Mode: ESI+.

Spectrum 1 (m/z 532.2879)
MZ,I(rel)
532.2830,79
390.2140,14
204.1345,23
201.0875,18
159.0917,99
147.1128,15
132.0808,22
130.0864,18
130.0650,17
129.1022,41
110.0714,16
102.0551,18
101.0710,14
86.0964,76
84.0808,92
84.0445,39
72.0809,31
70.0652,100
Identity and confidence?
Fragments with one fitting formula: 159.0917 C10H11N2+, 147.1128 C6H15N2O2+, 132.0808 C9H10N+, 130.0864 C6H12NO2+, 130.0650 C9H8N+, 129.1022 C6H13N2O+, 110.0714 C5H8N3+, 102.0551 C4H8NO2+, 101.0710 C4H9N2O+, 86.0964 C5H12N+, 84.0808 C5H10N+, 84.0445 C4H6NO+, 72.0809 C4H10N+, 70.0652 C4H8N+. Often a marker: 159.0917 (tryptophan immonium), 130.0650 (indole methylene), 110.0714 (histidine immonium); isomers are possible. tR 1.5 min.

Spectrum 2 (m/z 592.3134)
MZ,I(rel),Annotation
592.3113,53,C24H46N7O8S+ precursor
278.1529,14,
275.1250,15,C12H15N6O2+
202.0832,14,
174.0877,16,C6H12N3O3+
157.0607,15,C6H9N2O3+
156.0768,22,C6H10N3O2+
147.1127,18,C6H15N2O2+
130.0865,17,C6H12NO2+
129.1023,20,C6H13N2O+
110.0713,74,C5H8N3+
87.0553,18,C3H7N2O+
86.0964,100,C5H12N+
84.0808,41,C5H10N+
84.0444,24,C4H6NO+
70.0653,14,C4H8N+
60.0447,16,C2H6NO+
56.0497,13,C3H6N+
What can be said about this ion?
[M+H]+ of C24H45N7O8S; a weak lead is CCC(C)C(NC(=O)C(CO)NC(=O)C(N)CC(N)=O)C(=O)NC(CCSC)C(=O)NC(CCCCN)C(=O)O or something close to it. Class: Polypeptides. Confidence 0.51. tR 1.7 min.
Possible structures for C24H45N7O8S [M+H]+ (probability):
CCC(C)C(NC(=O)C(CO)NC(=O)C(N)CC(N)=O)C(=O)NC(CCSC)C(=O)NC(CCCCN)C(=O)O: 0.26
none of these: 0.74

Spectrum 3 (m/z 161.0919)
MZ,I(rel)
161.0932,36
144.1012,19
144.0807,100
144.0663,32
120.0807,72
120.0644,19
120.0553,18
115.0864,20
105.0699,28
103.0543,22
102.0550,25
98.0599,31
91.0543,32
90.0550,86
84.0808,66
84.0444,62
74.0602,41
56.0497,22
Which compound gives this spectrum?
C6H13N2O3+; most likely C6H12N2O3 as [M+H]+. No structure assigned. tR 3.4 min.

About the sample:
Organism or sample type: Mus musculus
Mass spectrometer: Q Exactive
Method: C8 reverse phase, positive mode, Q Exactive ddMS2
Time: 89 days post infection
Distance from anus: 50 cm
Health: Chagas disease
Material: small intestine tissue
Treatment: Trypanosoma cruzi infection
Setting: duodenum
Dataset: Mice GIMap Small-Intestine Positive
